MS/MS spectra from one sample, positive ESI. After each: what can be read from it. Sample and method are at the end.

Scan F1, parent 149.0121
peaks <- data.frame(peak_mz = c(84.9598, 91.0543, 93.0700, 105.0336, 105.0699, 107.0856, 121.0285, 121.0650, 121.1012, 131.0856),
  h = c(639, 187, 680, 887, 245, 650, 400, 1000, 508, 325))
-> Unknown. RT = 881 s

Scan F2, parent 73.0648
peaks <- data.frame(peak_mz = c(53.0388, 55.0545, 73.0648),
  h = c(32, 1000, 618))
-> Ion C4H9O+, likely [M+H]+ of C4H8O; structure open. Class: Organooxygen compounds. RT = 879 s.
Peaks: 55.0545 = C4H7+ (loss of H2O) | 73.0648 = C4H9O+ (precursor)
Ranked candidates for C4H8O [M+H]+: Butanone, CCC(C)=O 0.47 | 2-methylpropanal, CC(C)C=O 0.11 | none of these 0.42

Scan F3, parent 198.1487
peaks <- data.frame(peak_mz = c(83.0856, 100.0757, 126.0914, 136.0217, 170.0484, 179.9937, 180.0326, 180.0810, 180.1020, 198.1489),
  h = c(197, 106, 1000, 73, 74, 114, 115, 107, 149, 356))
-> Composition C11H20NO2+; not identified further. A better scan would help confirm this. RT = 880 s.
Peaks: 83.0856 = C6H11+ (loss of C5H9NO2) | 100.0757 = C5H10NO+ (loss of C6H10O) | 126.0914 = C7H12NO+ (loss of C4H8O) | 198.1489 = C11H20NO2+ (precursor)

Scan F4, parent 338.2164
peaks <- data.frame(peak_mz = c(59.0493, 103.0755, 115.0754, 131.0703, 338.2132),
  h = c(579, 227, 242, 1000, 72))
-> Ion formula probably C15H32NO7+. RT = 880 s.
Peaks: 59.0493 = C3H7O+ | 103.0755 = C5H11O2+ | 115.0754 = C6H11O2+ | 131.0703 = C6H11O3+

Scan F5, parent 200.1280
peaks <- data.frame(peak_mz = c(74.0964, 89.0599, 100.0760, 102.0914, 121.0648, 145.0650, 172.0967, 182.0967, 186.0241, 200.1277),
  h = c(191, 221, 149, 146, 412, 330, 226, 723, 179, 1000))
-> Ion formula probably C10H18NO3+. RT = 879 s

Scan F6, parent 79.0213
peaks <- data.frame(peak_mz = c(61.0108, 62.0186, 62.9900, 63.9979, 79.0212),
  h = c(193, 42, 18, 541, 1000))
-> Best structure, with high confidence: Dimethyl sulfoxide, C[S+](C)[O-] (C2H6OS, [M+H]+). RT = 878 s.
Peaks: 61.0108 = C2H5S+ (loss of H2O) | 79.0212 = C2H7OS+ (precursor)
Ranked candidates for C2H6OS [M+H]+: Dimethyl sulfoxide, C[S+](C)[O-] 0.90 | none of these 0.10

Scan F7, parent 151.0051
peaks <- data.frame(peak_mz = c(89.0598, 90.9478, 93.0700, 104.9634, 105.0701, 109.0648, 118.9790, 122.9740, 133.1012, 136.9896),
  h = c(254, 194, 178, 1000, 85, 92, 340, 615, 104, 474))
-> Reads as inorganic or metal-containing ion. RT = 881 s

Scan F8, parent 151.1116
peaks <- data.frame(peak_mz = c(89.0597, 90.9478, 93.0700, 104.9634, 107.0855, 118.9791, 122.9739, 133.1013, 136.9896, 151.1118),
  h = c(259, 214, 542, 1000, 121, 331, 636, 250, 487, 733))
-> Ion formula probably C10H15O+. Some main peaks are unassigned, so the spectrum may be mixed. RT = 867 s

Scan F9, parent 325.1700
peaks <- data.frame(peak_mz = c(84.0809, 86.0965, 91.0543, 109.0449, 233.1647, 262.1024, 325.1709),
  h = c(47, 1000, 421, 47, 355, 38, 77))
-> Likely Citalopram, CN(C)CCCC1(c2ccc(F)cc2)OCc2cc(C#N)ccc21 (C20H21FN2O, [M+H]+). Class: Benzene and substituted derivatives. RT = 866 s.
Peaks: 84.0809 = C5H10N+ | 86.0965 = C5H12N+ from *CCCN(C)C | 109.0449 = C7H6F+ fluorobenzyl | 325.1709 = C20H22FN2O+ (precursor)
Ranked candidates for C20H21FN2O [M+H]+: Citalopram, CN(C)CCCC1(c2ccc(F)cc2)OCc2cc(C#N)ccc21 0.87 | none of these 0.13

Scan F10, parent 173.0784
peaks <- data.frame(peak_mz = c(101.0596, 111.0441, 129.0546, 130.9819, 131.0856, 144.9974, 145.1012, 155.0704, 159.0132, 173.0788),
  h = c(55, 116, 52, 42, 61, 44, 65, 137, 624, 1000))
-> Ion formula probably C6H14NaO4+. This spectrum alone may not be enough to confirm it. RT = 877 s

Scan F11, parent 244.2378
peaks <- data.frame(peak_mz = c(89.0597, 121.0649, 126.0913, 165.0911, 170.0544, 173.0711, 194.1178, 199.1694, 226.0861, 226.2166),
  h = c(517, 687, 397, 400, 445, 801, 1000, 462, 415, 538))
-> No confident match or formula. RT = 868 s

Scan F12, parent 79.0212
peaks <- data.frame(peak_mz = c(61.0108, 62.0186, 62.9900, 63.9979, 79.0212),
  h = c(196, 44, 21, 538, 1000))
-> Best structure, with high confidence: Dimethyl sulfoxide, C[S+](C)[O-] (C2H6OS, [M+H]+). RT = 867 s.
Peaks: 61.0108 = C2H5S+ (loss of H2O) | 79.0212 = C2H7OS+ (precursor)
Ranked candidates for C2H6OS [M+H]+: Dimethyl sulfoxide, C[S+](C)[O-] 0.90 | none of these 0.10

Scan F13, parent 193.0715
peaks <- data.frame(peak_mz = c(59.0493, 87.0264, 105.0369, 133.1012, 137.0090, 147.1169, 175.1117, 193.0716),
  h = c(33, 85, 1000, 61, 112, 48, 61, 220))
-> Ion formula probably C7H13O6+. Possibly formed in the source. Some main peaks are unassigned, so the spectrum may be mixed. RT = 866 s

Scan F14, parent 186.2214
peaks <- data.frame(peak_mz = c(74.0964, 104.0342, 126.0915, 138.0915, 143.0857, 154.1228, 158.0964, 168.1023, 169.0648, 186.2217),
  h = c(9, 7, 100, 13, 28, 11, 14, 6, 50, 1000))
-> Ion formula probably C12H28N+. RT = 865 s

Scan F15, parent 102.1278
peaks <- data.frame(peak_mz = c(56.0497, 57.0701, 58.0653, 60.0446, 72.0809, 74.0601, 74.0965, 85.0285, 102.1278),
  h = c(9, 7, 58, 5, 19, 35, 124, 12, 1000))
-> Likely Triethylamine, CCN(CC)CC (C6H15N, [M+H]+). Class: Organonitrogen compounds. RT = 873 s.
Peaks: 57.0701 = C4H9+ (loss of C2H7N) | 58.0653 = C3H8N+ (loss of C3H8) | 72.0809 = C4H10N+ (loss of C2H6) | 74.0965 = C4H12N+ (loss of C2H4) | 102.1278 = C6H16N+ (precursor)
Ranked candidates for C6H15N [M+H]+: Triethylamine, CCN(CC)CC 0.76 | none of these 0.24

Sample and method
Instrument: Q Exactive HF
Run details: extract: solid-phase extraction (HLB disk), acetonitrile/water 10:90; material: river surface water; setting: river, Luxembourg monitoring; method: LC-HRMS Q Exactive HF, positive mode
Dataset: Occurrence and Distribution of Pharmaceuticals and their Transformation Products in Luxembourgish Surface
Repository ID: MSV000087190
